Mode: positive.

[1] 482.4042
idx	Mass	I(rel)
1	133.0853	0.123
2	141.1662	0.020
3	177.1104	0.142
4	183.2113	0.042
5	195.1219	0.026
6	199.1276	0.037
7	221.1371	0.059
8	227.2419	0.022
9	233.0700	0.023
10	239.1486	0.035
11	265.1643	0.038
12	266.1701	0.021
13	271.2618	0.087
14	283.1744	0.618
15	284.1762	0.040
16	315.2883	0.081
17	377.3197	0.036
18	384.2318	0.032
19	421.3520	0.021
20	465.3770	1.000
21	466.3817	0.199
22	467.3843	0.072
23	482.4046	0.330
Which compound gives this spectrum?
Ion C25H56NO7+, likely [M+NH4]+ of C25H52O7; structure open. Class: Organooxygen compounds. (p = 0.87). Observed at 6.7 min.
Chance of each structure for C25H52O7 [M+NH4]+: CCCCCCCCCCCCCOCCOCCOCCOCCOCCOCCO: 0.33; CC(C)CCCCCCCCCCOCCOCCOCCOCCOCCOCCO: 0.15; not listed: 0.52
Assigned peaks: 482.4046 C25H56NO7+ precursor; 465.3770 C25H53O7+; 283.1744 C12H27O7+; 183.2113 C13H27+

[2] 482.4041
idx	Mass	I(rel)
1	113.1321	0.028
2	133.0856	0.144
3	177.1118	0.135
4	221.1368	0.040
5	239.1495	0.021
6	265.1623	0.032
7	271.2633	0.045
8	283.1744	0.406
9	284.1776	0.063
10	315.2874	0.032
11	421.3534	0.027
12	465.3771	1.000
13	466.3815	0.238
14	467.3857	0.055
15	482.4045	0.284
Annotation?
Ion C25H56NO7+, likely [M+NH4]+ of C25H52O7; structure open. Class: Organooxygen compounds. (p = 0.89). Observed at 6.7 min.
Chance of each structure for C25H52O7 [M+NH4]+: CCCCCCCCCCCCCOCCOCCOCCOCCOCCOCCO: 0.33; CC(C)CCCCCCCCCCOCCOCCOCCOCCOCCOCCO: 0.15; not listed: 0.52
Assigned peaks: 482.4045 C25H56NO7+ precursor; 465.3771 C25H53O7+; 283.1744 C12H27O7+

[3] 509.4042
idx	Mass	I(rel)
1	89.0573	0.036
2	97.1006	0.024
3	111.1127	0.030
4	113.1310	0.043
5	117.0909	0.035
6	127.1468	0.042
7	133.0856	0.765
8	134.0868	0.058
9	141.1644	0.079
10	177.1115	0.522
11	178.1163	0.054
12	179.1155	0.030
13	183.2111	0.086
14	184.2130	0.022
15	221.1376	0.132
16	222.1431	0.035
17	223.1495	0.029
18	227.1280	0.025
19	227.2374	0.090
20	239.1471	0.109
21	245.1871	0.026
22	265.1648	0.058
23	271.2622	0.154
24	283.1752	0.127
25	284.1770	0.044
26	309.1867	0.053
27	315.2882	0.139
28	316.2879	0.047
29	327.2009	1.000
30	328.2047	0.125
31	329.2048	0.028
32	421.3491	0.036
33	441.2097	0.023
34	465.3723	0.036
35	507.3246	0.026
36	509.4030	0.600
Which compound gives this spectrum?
Ion C27H57O8+, likely [M+H]+ of C27H56O8; structure open. (p = 0.87). Observed at 6.8 min.
Chance of each structure for C27H56O8 [M+H]+: CCCCCCCCCCCCCOCCOCCOCCOCCOCCOCCOCCO: 0.27; CC(C)CCCCCCCCCCOCCOCCOCCOCCOCCOCCOCCO: 0.11; not listed: 0.62
Assigned peaks: 509.4030 C27H57O8+ precursor; 327.2009 C14H31O8+; 315.2882 C19H39O3+; 309.1867 C14H29O7+; 283.1752 C12H27O7+; 271.2622 C17H35O2+; 265.1648 C12H25O6+; 239.1471 C10H23O6+; 227.2374 C15H31O+; 183.2111 C13H27+; 141.1644 C10H21+; 127.1468 C9H19+; 113.1310 C8H17+

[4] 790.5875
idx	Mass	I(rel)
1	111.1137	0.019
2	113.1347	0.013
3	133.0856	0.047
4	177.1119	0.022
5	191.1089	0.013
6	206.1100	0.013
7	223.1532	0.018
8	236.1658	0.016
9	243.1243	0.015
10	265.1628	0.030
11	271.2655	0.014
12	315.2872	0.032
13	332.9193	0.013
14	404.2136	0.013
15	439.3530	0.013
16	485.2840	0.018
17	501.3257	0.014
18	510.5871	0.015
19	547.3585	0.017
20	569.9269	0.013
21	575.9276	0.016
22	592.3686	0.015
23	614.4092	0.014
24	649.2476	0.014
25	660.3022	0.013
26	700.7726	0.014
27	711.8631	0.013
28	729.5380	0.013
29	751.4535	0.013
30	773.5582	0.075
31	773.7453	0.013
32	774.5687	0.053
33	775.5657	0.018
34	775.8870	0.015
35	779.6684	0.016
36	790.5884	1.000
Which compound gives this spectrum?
Ion formula probably C39H84NO14+. This scan alone may not settle the call. Observed at 6.6 min.

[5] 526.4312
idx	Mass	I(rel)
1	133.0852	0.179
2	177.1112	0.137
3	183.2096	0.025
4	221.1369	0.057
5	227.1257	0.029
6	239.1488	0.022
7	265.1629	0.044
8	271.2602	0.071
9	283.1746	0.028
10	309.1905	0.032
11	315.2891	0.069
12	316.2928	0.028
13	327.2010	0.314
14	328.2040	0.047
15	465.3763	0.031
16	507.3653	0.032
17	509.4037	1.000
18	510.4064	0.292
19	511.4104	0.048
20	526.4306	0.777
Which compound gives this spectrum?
Ion C27H60NO8+, likely [M+NH4]+ of C27H56O8; structure open. Class: Organooxygen compounds. (p = 0.89). Observed at 6.6 min.
Chance of each structure for C27H56O8 [M+NH4]+: CCCCCCCCCCCCCOCCOCCOCCOCCOCCOCCOCCO: 0.23; CC(C)CCCCCCCCCCOCCOCCOCCOCCOCCOCCOCCO: 0.16; not listed: 0.61
Assigned peaks: 526.4306 C27H60NO8+ precursor; 509.4037 C27H57O8+; 327.2010 C14H31O8+; 271.2602 C17H35O2+; 265.1629 C12H25O6+

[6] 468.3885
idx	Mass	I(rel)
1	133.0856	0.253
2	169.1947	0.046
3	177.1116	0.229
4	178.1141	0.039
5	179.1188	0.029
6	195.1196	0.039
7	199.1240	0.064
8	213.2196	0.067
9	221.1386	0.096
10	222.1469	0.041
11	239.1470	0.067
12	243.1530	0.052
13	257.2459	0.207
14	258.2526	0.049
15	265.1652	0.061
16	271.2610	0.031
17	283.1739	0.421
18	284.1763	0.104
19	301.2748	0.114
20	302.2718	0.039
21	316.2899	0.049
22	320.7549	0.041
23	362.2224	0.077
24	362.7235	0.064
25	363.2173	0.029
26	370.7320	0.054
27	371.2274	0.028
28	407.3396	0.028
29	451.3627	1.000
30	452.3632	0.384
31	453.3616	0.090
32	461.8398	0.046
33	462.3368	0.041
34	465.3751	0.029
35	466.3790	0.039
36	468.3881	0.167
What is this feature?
Tentatively Hexaethylene glycol monododecyl ether, CCCCCCCCCCCCOCCOCCOCCOCCOCCOCCO or a related isomer (C24H50O7, [M+NH4]+). (p = 0.51). Observed at 6.7 min.
Chance of each structure for C24H50O7 [M+NH4]+: Hexaethylene glycol monododecyl ether, CCCCCCCCCCCCOCCOCCOCCOCCOCCOCCO: 0.37; not listed: 0.63
Assigned peaks: 468.3881 C24H54NO7+ precursor; 451.3627 C24H51O7+; 283.1739 C12H27O7+; 257.2459 C16H33O2+; 239.1470 C10H23O6+; 222.1469 C13H20NO2+; 213.2196 C14H29O+; 169.1947 C12H25+

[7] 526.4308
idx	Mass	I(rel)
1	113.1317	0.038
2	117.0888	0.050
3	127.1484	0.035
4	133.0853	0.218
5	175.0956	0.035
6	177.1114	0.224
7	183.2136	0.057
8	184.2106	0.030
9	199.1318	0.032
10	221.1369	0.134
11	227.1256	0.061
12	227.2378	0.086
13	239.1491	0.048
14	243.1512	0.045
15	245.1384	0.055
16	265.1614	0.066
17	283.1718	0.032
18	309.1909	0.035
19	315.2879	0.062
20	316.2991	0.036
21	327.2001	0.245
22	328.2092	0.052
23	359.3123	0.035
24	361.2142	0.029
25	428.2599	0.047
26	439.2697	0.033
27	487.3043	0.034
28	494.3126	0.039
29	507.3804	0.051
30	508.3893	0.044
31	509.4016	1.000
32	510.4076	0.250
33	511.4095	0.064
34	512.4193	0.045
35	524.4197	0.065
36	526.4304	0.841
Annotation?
Ion C27H60NO8+, likely [M+NH4]+ of C27H56O8; structure open. This scan alone may not settle the call. (p = 0.85). Observed at 6.6 min.
Chance of each structure for C27H56O8 [M+NH4]+: CCCCCCCCCCCCCOCCOCCOCCOCCOCCOCCOCCO: 0.18; CC(C)CCCCCCCCCCOCCOCCOCCOCCOCCOCCOCCO: 0.13; not listed: 0.69
Assigned peaks: 526.4304 C27H60NO8+ precursor; 509.4016 C27H57O8+; 327.2001 C14H31O8+; 265.1614 C12H25O6+; 245.1384 C12H21O5+; 239.1491 C10H23O6+; 227.2378 C15H31O+; 227.1256 C12H19O4+; 117.0888 C6H13O2+

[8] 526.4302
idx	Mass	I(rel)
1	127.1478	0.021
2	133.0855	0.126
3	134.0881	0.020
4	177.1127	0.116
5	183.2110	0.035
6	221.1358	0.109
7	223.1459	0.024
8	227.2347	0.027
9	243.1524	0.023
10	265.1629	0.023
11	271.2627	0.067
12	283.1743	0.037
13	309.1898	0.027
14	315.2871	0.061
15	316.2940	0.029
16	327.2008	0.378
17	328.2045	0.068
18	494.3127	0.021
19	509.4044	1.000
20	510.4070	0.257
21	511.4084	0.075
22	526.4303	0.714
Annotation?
Ion C27H60NO8+, likely [M+NH4]+ of C27H56O8; structure open. Class: Organooxygen compounds. (p = 0.89). Observed at 6.7 min.
Chance of each structure for C27H56O8 [M+NH4]+: CCCCCCCCCCCCCOCCOCCOCCOCCOCCOCCOCCO: 0.23; CC(C)CCCCCCCCCCOCCOCCOCCOCCOCCOCCOCCO: 0.16; not listed: 0.61
Assigned peaks: 526.4303 C27H60NO8+ precursor; 509.4044 C27H57O8+; 327.2008 C14H31O8+; 271.2627 C17H35O2+

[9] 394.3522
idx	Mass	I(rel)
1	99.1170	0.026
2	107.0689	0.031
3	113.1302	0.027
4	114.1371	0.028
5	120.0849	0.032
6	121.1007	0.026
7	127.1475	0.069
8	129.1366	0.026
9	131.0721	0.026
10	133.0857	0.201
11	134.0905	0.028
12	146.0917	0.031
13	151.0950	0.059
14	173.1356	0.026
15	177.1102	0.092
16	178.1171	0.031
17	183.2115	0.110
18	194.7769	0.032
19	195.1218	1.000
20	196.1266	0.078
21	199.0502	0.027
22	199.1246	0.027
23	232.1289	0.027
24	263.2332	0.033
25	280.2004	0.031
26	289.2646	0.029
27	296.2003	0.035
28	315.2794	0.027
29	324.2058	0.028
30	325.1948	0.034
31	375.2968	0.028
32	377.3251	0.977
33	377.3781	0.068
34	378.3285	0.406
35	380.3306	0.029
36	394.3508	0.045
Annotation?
Ion formula probably C21H48NO5+. Class: Organooxygen compounds. (p = 0.85). Observed at 6.7 min.
Chance of each structure for C21H44O5 [M+NH4]+: 2-[2-[2-(2-tridecoxyethoxy)ethoxy]ethoxy]ethanol, CCCCCCCCCCCCCOCCOCCOCCOCCO: 0.11; not listed: 0.89
Assigned peaks: 394.3508 C21H48NO5+ precursor; 377.3251 C21H45O5+; 195.1218 C8H19O5+; 183.2115 C13H27+; 151.0950 C6H15O4+; 127.1475 C9H19+

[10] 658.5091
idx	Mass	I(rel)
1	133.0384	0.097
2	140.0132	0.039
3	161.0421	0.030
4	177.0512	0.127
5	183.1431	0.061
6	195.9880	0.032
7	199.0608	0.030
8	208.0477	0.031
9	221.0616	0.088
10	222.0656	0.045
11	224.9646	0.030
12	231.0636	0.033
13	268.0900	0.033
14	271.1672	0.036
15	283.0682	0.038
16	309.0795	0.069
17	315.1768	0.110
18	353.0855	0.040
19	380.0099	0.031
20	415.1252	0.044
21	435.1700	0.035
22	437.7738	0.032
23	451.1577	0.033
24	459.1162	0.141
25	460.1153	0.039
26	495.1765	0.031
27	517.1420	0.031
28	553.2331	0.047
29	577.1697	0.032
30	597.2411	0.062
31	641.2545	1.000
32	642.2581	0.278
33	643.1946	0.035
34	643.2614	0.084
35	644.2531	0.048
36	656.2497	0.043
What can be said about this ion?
The ion is C33H72NO11+. This scan alone may not settle the call. Observed at 6.6 min.

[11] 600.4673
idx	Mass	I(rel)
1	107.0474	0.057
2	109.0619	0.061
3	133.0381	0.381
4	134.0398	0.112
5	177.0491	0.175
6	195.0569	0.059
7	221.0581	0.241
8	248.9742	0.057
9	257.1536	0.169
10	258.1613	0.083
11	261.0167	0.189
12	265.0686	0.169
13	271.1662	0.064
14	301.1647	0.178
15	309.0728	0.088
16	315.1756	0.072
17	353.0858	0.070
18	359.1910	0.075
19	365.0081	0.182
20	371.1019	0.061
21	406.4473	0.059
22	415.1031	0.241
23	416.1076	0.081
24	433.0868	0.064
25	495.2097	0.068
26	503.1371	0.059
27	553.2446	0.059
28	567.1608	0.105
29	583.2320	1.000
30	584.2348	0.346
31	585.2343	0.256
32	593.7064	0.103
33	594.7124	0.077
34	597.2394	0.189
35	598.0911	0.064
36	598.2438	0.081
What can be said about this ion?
Ion formula probably C30H66NO10+. This scan alone may not settle the call. Observed at 6.6 min.

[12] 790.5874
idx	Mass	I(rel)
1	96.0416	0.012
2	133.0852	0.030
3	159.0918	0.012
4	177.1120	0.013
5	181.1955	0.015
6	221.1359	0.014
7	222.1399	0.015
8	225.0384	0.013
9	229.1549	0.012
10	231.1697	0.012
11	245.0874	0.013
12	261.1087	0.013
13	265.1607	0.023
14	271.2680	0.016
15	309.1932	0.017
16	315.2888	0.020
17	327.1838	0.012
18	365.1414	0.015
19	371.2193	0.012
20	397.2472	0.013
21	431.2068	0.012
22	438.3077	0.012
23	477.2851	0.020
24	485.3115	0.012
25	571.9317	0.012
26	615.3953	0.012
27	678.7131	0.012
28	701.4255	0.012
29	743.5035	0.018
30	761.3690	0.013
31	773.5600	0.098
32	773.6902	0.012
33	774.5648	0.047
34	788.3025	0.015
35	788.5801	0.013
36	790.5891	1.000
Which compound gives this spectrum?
Ion C39H84NO14+, likely [M+NH4]+ of C39H80O14; structure open. This scan alone may not settle the call. (p = 0.75). Observed at 6.6 min.
Chance of each structure for C39H80O14 [M+NH4]+: CCCCCCCCCCCCCOCCOCCOCCOCCOCCOCCOCCOCCOCCOCCOCCOCCOCCO: 0.31; CC(C)CCCCCCCCCCOCCOCCOCCOCCOCCOCCOCCOCCOCCOCCOCCOCCOCCO: 0.06; CCCCCCCCCCCCCCCOC(O)COCCOCCOCCOCCOCCOCCOCCOCCOCCOCCOCCO: 0.03; not listed: 0.60
Assigned peaks: 790.5891 C39H84NO14+ precursor; 773.5600 C39H81O14+; 397.2472 C29H33O+; 371.2193 C23H31O4+; 365.1414 C15H25O10+; 315.2888 C19H39O3+; 265.1607 C12H25O6+; 261.1087 C15H17O4+; 229.1549 C16H21O+; 225.0384 C10H9O6+; 221.1359 C10H21O5+; 181.1955 C13H25+; 177.1120 C8H17O4+; 133.0852 C6H13O3+

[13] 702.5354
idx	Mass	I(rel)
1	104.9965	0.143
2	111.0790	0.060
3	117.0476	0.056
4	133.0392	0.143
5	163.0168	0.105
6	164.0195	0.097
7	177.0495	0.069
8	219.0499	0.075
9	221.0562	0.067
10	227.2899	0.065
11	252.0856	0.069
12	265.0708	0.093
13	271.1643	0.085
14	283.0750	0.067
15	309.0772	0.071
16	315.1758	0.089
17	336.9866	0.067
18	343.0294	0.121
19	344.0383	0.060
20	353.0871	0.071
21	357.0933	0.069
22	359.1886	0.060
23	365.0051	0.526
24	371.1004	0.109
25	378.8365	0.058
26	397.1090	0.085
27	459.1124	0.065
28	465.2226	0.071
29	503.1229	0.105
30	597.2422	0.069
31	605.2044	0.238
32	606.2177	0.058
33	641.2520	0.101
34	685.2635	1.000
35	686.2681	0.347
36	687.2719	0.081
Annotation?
Ion formula probably C35H76NO12+. This scan alone may not settle the call. Observed at 6.6 min.

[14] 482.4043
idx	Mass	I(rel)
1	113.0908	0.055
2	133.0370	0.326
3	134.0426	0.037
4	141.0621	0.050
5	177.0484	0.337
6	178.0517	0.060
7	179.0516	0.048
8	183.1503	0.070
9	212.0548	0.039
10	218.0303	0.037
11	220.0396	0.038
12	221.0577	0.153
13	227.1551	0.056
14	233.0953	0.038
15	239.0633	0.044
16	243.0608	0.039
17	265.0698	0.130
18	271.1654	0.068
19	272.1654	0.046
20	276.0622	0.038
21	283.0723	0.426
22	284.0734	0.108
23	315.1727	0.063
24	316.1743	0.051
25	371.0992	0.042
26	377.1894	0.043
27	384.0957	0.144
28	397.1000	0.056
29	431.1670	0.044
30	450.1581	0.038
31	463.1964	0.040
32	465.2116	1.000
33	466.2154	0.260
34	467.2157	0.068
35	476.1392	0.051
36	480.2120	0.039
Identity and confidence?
The ion is C25H56NO7+. This scan alone may not settle the call. Some main peaks are unassigned, so the spectrum may be mixed. Observed at 6.6 min.

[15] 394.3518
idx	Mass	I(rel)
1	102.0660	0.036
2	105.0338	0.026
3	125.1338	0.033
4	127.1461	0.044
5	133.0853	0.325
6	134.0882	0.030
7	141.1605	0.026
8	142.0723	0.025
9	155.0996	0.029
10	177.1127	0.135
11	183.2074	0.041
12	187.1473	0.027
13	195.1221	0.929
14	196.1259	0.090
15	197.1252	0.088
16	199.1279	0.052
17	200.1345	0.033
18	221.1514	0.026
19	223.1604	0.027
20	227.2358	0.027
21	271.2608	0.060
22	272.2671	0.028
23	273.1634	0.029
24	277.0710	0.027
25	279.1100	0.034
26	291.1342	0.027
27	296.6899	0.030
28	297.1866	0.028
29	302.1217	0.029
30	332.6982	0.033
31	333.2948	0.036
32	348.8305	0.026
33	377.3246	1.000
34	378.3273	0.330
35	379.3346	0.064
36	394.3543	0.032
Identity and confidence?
Ion formula probably C21H48NO5+. Class: Organooxygen compounds. (p = 0.85). Observed at 6.7 min.
Chance of each structure for C21H44O5 [M+NH4]+: 2-[2-[2-(2-tridecoxyethoxy)ethoxy]ethoxy]ethanol, CCCCCCCCCCCCCOCCOCCOCCOCCO: 0.11; not listed: 0.89
Assigned peaks: 394.3543 C21H48NO5+ precursor; 377.3246 C21H45O5+; 195.1221 C8H19O5+; 127.1461 C9H19+

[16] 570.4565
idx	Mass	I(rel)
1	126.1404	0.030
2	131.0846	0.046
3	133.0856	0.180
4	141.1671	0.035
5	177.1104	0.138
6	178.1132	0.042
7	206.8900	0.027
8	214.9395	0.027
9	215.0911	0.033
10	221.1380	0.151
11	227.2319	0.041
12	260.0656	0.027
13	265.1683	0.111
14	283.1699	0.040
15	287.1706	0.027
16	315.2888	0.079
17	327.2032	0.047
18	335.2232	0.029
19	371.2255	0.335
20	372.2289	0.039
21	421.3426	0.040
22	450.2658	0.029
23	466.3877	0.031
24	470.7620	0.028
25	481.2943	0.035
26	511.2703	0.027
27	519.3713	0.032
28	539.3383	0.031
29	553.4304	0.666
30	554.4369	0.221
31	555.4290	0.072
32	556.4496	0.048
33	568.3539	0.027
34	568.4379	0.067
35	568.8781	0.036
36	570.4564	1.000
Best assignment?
Ion C29H64NO9+, likely [M+NH4]+ of C29H60O9; structure open. Class: Organooxygen compounds. This scan alone may not settle the call. (p = 0.90). Observed at 6.6 min.
Chance of each structure for C29H60O9 [M+NH4]+: CCCCCCCCCCCCCOCCOCCOCCOCCOCCOCCOCCOCCO: 0.27; CC(C)CCCCCCCCCCOCCOCCOCCOCCOCCOCCOCCOCCO: 0.06; not listed: 0.67
Assigned peaks: 570.4564 C29H64NO9+ precursor; 553.4304 C29H61O9+; 466.3877 C28H52NO4+; 371.2255 C16H35O9+; 327.2032 C14H31O8+; 221.1380 C10H21O5+; 215.0911 C10H15O5+; 177.1104 C8H17O4+; 133.0856 C6H13O3+; 131.0846 C10H11+

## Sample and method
Organism or sample type: Homo sapiens
Mass spectrometer: maXis
Preparation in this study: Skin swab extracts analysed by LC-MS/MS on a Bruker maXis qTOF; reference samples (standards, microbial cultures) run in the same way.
Material: skin swab
Data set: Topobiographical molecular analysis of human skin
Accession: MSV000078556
